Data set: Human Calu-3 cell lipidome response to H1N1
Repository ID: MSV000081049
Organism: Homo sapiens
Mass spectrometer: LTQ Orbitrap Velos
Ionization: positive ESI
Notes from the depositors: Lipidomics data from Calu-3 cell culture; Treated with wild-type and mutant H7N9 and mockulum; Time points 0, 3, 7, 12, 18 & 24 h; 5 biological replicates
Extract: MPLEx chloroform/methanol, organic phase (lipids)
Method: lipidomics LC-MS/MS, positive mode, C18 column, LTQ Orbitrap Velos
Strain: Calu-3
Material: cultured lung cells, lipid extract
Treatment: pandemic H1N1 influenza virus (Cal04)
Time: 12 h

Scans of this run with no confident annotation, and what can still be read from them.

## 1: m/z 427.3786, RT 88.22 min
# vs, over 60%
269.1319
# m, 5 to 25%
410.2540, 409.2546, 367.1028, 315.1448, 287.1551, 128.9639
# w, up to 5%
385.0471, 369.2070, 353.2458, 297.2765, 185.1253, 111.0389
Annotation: Composition C26H51O4+; not identified further. A better scan would help confirm this. Some main peaks are unassigned, so the spectrum may be mixed.

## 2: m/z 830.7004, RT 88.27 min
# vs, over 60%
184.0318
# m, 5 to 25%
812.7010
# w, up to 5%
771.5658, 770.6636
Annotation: Ion formula probably C48H97NO7P+. A better scan would help confirm this.

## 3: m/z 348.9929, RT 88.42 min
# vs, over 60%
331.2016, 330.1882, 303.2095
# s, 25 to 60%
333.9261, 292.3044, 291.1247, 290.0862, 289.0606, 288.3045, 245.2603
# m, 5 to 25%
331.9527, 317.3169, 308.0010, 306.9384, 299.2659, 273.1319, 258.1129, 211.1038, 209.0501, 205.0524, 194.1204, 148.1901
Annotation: Likely inorganic or metal-containing ion. A better scan would help confirm this.

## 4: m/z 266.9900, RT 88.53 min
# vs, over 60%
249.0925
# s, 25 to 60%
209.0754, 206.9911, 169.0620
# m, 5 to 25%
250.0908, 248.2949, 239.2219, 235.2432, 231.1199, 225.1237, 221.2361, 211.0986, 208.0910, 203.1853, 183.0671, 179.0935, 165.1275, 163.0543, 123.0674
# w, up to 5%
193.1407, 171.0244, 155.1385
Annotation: Likely inorganic or metal-containing ion. A better scan would help confirm this.

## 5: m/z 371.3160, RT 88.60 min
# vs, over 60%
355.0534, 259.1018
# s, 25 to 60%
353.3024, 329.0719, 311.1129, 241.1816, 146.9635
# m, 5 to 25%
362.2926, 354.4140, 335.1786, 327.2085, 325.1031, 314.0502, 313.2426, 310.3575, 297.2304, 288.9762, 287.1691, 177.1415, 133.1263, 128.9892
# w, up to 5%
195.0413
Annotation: Composition C22H43O4+; not identified further. A better scan would help confirm this. Some main peaks are unassigned, so the spectrum may be mixed.

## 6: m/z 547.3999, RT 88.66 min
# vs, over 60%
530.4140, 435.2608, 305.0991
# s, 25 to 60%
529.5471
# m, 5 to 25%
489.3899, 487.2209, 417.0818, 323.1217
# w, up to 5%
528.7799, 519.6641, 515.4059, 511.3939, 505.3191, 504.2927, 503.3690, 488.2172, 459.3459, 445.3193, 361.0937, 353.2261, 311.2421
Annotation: Composition C33H55O6+; not identified further. A better scan would help confirm this. Some main peaks are unassigned, so the spectrum may be mixed.

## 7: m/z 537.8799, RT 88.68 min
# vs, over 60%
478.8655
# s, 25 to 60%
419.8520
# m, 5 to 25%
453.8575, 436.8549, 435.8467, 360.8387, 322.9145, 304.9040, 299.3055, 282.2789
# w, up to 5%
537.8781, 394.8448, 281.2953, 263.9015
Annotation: Likely inorganic or metal-containing ion.

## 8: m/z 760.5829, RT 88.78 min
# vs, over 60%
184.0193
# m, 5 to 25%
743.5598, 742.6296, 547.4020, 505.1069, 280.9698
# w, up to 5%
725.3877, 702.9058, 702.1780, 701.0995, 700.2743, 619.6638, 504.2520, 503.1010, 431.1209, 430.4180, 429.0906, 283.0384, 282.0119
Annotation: Ion formula probably C42H83NO8P+. A better scan would help confirm this. Some main peaks are unassigned, so the spectrum may be mixed.

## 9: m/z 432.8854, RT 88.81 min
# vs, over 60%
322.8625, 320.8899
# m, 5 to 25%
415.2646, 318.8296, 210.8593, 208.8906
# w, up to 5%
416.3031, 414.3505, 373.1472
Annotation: Likely inorganic or metal-containing ion. A better scan would help confirm this.

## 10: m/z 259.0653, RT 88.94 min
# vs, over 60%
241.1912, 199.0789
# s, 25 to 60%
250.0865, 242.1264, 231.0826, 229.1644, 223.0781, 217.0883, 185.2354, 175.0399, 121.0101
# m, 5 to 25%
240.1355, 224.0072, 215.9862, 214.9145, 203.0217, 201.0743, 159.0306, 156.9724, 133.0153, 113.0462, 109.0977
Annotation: No confident match or formula.

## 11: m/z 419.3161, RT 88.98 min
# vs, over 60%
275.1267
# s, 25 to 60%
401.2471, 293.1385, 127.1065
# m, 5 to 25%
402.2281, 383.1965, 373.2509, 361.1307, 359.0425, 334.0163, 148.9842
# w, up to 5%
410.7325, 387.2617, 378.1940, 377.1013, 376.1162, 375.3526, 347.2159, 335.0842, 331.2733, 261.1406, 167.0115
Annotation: Ion formula probably C26H43O4+. A better scan would help confirm this. Some main peaks are unassigned, so the spectrum may be mixed.

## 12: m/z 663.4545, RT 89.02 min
# vs, over 60%
551.3281 [C34H48O4P+], 495.2656 [C30H40O4P+]
# m, 5 to 25%
607.3904 [C38H56O4P+ (loss of C4H8)], 439.2030 [C26H32O4P+]
Annotation: [M+H]+ of C42H63O4P, probably Tris(2,4-di-tert-butylphenyl)phosphate, CC(C)(C)c1ccc(OP(=O)(Oc2ccc(C(C)(C)C)cc2C(C)(C)C)Oc2ccc(C(C)(C)C)cc2C(C)(C)C)c(C(C)(C)C)c1. Likely class: Organic phosphoric acids and derivatives.
Possible structures for C42H63O4P [M+H]+ (probability): Tris(2,4-di-tert-butylphenyl)phosphate, CC(C)(C)c1ccc(OP(=O)(Oc2ccc(C(C)(C)C)cc2C(C)(C)C)Oc2ccc(C(C)(C)C)cc2C(C)(C)C)c(C(C)(C)C)c1 (0.80); tris(3,5-ditert-butylphenyl) phosphate, CC(C)(C)c1cc(OP(=O)(Oc2cc(C(C)(C)C)cc(C(C)(C)C)c2)Oc2cc(C(C)(C)C)cc(C(C)(C)C)c2)cc(C(C)(C)C)c1 (0.04); something else (0.16)

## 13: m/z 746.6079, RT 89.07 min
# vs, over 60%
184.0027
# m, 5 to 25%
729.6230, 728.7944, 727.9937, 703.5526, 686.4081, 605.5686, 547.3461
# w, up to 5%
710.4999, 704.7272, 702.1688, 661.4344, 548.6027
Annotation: Ion formula probably C42H85NO7P+. A better scan would help confirm this.

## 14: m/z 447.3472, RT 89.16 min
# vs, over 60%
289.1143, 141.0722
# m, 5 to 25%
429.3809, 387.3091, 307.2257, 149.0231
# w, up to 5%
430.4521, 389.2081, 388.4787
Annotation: Ion formula probably C28H47O4+. Some main peaks are unassigned, so the spectrum may be mixed.

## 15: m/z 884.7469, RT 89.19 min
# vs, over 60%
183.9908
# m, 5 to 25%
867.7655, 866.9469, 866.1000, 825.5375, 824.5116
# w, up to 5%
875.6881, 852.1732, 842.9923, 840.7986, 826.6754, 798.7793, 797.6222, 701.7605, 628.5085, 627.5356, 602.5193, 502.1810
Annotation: Ion formula probably C52H103NO7P+. A better scan would help confirm this.
